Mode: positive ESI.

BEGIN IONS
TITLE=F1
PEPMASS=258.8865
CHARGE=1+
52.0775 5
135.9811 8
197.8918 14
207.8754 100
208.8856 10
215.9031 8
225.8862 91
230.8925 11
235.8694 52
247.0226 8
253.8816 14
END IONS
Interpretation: Reads as inorganic or metal-containing ion. Confidence 0.80. Observed at 4.7 min.

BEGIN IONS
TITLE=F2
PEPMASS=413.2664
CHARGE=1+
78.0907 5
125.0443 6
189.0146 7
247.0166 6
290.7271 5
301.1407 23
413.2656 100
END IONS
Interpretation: Tentatively Dioctyl Phthalate, CCCCCCCCOC(=O)c1ccccc1C(=O)OCCCCCCCC or a related isomer (C24H38O4, [M+Na]+). Observed at 9.0 min.

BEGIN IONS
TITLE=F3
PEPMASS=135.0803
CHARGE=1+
55.9349 1
65.0390 1
67.0546 1
72.9374 3
76.9331 3
79.0543 4
90.9477 2
91.0543 11 C7H7+ (C2H4O lost)
94.9004 1
94.9434 3
105.0700 11 C8H9+ (CH2O lost)
107.0492 2
107.0856 100 C8H11+ (CO lost)
108.0886 4
109.0649 3
109.0764 1
117.9597 4
119.0605 1
124.0518 1
135.0804 8 C9H11O+ (precursor)
END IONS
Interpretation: C9H11O+; most likely C9H10O as [M+H]+. No structure assigned. Class: Benzene and substituted derivatives. Confidence 0.87. Observed at 5.5 min.
Structure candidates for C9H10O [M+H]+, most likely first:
3,4-Dimethylbenzaldehyde, Cc1ccc(C=O)cc1C: 0.15
2,4-Dimethylbenzaldehyde, Cc1ccc(C=O)c(C)c1: 0.07
3,5-Dimethylbenzaldehyde, Cc1cc(C)cc(C=O)c1: 0.04
not listed: 0.74

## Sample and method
MS platform: Q Exactive
Study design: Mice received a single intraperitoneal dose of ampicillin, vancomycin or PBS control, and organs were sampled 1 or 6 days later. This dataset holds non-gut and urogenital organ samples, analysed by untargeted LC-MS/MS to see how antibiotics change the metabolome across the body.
Run type: blank
Dataset: ABX 3D Mouse Plates 22-28
